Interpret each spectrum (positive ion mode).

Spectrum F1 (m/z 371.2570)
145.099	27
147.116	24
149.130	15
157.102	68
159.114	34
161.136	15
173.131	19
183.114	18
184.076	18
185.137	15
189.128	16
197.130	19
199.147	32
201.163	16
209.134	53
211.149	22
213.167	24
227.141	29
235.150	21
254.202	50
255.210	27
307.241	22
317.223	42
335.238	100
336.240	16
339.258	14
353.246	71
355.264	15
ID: The ion is C24H35O3+. This ion alone may not settle the call. Retention time: 5.1 min.

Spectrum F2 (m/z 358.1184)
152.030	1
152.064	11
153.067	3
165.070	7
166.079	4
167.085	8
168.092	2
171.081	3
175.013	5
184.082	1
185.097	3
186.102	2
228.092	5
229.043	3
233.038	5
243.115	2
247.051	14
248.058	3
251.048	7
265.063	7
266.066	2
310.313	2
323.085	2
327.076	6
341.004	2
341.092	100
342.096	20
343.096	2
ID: Mass differences fit NH3 to 341.092. Candidate ion formulas, none certain: C18H17FN3O4+ 0.71; C16H21N3NaO3S+ 0.11. If right, neutral C18H16FN3O4, [M+H]+. Under C18H17FN3O4+: fragment formulas: 341.092 C18H14FN2O4+, 327.076 C17H12FN2O4+, 251.048 C16H8FO2+, 247.051 C12H8FN2O3+, 228.092 C13H11FN3+, 165.070 C10H10FO+. Retention time: 6.2 min.

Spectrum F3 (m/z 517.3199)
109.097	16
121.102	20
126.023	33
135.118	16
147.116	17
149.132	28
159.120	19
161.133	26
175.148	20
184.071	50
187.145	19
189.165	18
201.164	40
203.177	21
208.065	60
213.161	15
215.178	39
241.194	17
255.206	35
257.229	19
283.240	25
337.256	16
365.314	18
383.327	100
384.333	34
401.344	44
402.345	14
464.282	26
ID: Mass differences fit C6H12O6 to 337.256. By mass alone: 161.133 C12H17+, 149.132 C11H17+, 147.116 C11H15+. Retention time: 5.2 min.

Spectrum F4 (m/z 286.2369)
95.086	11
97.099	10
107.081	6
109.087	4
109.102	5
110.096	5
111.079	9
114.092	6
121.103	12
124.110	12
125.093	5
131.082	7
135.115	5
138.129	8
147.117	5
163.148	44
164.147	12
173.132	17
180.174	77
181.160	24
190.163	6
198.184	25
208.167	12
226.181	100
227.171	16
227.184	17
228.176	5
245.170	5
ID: By mass alone: 95.086 C7H11+. Retention time: 5.6 min.

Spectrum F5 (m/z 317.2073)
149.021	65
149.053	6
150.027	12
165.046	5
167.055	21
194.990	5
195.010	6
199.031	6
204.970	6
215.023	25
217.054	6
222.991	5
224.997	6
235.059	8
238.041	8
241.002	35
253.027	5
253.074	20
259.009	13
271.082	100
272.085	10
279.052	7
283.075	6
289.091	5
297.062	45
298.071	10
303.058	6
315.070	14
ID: Ion formula probably C18H30NaO3+. This ion alone may not settle the call. Some main peaks are unassigned, so the spectrum may be mixed. Retention time: 6.3 min.

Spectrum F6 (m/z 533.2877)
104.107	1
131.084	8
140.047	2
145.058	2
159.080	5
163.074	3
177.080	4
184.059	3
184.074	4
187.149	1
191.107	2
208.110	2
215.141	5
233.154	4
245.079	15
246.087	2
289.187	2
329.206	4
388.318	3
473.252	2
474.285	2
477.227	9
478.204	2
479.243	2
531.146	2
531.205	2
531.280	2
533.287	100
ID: By mass alone: 131.084 C10H11+, 104.107 C5H14NO+. Retention time: 8.0 min.

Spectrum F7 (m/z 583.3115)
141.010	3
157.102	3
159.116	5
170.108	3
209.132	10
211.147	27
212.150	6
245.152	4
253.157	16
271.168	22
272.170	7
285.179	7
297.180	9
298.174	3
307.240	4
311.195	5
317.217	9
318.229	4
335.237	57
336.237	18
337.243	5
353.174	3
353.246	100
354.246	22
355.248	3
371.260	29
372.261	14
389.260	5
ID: Ion C30H47O11+, likely [M+H]+ of C30H46O11; structure open. Likely class: Steroids and steroid derivatives. Retention time: 4.3 min.
Fragment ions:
- 353.246 C24H33O2+
- 271.168 C18H23O2+
- 253.157 C18H21O+
- 211.147 C16H19+
- 209.132 C16H17+
- 159.116 C12H15+

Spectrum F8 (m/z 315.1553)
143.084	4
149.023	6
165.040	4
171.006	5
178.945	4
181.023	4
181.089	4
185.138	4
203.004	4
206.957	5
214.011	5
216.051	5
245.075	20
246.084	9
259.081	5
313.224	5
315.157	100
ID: Ion formula probably C17H24NaO4+. Retention time: 6.6 min.

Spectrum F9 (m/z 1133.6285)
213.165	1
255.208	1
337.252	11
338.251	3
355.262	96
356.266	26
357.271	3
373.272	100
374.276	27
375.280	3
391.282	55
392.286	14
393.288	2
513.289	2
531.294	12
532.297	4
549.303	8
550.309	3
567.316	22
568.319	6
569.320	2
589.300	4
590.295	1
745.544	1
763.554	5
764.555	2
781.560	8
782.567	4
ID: Ion C58H98N2NaO14S2+, likely [2M+Na]+ of C29H49NO7S; structure open. Likely class: Steroids and steroid derivatives. This ion alone may not settle the call. Retention time: 4.8 min.
Fragment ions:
- 373.272 C24H37O3+

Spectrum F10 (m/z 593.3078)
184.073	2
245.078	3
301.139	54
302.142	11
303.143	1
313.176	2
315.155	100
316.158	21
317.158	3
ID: Candidate ion formulas, none certain: C28H50O11P+ 0.12. Retention time: 6.6 min.

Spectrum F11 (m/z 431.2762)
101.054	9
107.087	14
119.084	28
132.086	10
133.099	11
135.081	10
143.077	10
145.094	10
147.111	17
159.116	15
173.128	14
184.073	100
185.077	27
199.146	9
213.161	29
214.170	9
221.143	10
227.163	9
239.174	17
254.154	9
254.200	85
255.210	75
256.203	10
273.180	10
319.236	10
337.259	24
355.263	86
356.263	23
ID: By mass alone: 159.116 C12H15+. Candidate ion formulas, none certain: C24H40NaO5+ 0.38. Retention time: 5.5 min.

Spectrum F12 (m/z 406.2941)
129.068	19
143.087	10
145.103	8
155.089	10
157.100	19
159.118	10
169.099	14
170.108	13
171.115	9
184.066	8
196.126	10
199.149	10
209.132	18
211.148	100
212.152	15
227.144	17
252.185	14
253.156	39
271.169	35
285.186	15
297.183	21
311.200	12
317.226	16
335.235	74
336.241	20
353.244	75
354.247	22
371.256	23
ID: Ion formula probably C24H40NO4+. Retention time: 5.1 min.
Structure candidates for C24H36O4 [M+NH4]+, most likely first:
- 3alpha,12alpha-Dihydroxy-5beta-chola-7,14-dien-24-oic Acid, CC(CCC(=O)O)C1CC=C2C3=CCC4CC(O)CCC4(C)C3CC(O)C21C, p=14%
- something else, p=86%
Fragment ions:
- 371.256 C24H35O3+
- 353.244 C24H33O2+
- 336.241 C24H32O+•
- 335.235 C24H31O+
- 317.226 C24H29+
- 311.200 C21H27O2+
- 211.148 C16H19+
- 209.132 C16H17+
- 171.115 C13H15+
- 170.108 C13H14+•
- 169.099 C13H13+
- 157.100 C12H13+
- 129.068 C10H9+

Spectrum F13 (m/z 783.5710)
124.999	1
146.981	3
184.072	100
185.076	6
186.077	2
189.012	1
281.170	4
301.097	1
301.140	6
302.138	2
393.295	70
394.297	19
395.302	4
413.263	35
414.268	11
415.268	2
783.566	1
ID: Tentatively the lipid PC 36:4 (C44H80NO8P, [M+H]+). What was isolated is the M+1 isotope of that ion. Retention time: 8.2 min.

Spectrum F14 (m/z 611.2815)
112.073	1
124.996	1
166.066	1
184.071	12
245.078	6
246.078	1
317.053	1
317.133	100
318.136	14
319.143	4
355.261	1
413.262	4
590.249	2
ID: Ion formula probably C32H44NaO10+. Retention time: 5.3 min.
Fragment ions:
- 317.133 C16H22NaO5+
- 245.078 C12H14NaO4+
- 184.071 C9H12O4+•

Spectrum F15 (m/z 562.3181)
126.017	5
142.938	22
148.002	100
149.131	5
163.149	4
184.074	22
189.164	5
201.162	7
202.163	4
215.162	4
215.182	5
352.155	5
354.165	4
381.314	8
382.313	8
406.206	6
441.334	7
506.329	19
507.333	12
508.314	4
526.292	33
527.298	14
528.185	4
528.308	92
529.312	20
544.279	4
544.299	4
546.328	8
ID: Ion formula probably C29H49NNaO6S+. A better scan would help confirm this. Retention time: 5.3 min.
Fragment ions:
- 441.334 C27H46NaO3+
- 382.313 C23H44NOS+
- 215.182 C13H27S+
- 215.162 C12H23O3+
- 201.162 C15H21+
- 189.164 C14H21+
- 184.074 C12H10NO+
- 149.131 C11H17+
- 126.017 C5H4NO3+

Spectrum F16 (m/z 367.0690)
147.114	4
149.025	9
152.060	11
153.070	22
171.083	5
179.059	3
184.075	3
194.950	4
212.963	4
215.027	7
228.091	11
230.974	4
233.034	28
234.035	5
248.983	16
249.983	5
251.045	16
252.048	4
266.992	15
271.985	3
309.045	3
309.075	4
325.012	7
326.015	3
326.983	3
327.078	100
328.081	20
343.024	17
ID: Reads as metal adduct ion. Retention time: 6.1 min.

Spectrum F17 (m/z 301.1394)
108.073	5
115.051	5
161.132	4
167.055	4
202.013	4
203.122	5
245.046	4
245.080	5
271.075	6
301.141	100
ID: Ion formula probably C16H22NaO4+. Retention time: 6.8 min.

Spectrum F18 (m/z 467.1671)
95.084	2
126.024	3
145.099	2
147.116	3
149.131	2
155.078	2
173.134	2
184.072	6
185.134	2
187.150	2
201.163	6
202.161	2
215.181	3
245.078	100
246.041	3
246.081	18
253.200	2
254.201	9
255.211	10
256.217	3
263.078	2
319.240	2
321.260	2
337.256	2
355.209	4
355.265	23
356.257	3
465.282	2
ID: Ion formula probably C24H28NaO8+. Retention time: 4.9 min.
Fragment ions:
- 201.163 C15H21+

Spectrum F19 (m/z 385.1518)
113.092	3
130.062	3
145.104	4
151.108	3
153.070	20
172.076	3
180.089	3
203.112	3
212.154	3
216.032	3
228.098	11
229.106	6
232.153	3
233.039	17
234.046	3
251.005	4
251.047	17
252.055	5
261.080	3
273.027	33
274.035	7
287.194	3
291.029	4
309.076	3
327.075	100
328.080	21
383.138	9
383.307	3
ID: [M+Na]+ of C20H27O4P; best candidate, uncertain: 2-Ethylhexyl diphenyl phosphate, CCCCC(CC)COP(=O)(Oc1ccccc1)Oc1ccccc1. A better scan would help confirm this. Retention time: 7.0 min.
Structure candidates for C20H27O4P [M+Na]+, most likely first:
- 2-Ethylhexyl diphenyl phosphate, CCCCC(CC)COP(=O)(Oc1ccccc1)Oc1ccccc1, p=51%
- something else, p=49%
Fragment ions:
- 327.075 C16H17NaO4P+
- 273.027 C12H11NaO4P+
- 251.047 C12H12O4P+

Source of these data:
Source given for the study: animalia
Acquired on: maXis
Preparation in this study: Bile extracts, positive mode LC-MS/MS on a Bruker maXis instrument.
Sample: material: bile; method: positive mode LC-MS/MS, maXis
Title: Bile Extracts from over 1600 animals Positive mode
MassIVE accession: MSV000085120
